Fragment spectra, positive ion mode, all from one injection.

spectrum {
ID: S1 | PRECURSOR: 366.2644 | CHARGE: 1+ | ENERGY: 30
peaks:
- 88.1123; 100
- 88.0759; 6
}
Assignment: Best ion formula, uncertain: C21H36NO4+. (p = 0.88). Observed at 465 s.
Annotated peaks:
- 88.0759: C4H10NO+
- 88.1123: C5H14N+

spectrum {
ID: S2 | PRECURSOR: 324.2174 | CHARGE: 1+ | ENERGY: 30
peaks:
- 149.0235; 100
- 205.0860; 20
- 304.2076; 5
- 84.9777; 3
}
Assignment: Likely formula C18H26O4 ([M+NH4]+, ion C18H30NO4+). Likely class: Benzene and substituted derivatives. (p = 0.83). Observed at 465 s.
Annotated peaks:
- 149.0235: C8H5O3+
Possible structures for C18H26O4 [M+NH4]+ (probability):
- 1-O-butyl 2-O-hexyl benzene-1,2-dicarboxylate, CCCCCCOC(=O)c1ccccc1C(=O)OCCCC: 0.12
- other: 0.88

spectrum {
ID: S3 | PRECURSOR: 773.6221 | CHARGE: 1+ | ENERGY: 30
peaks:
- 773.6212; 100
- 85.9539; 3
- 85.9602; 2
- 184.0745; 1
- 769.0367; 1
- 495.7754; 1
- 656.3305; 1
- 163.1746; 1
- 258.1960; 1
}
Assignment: Best ion formula, uncertain: C53H82NaO2+. This ion alone may not settle the call. Observed at 465 s.

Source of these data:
Species: Arabidopsis thaliana
Mass spectrometer: Thermo Q Exactive HF hybrid Orbitrap
Sample: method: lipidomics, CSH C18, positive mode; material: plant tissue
Study: Arabidopsis Nit1 knockout metabolomics
Accession: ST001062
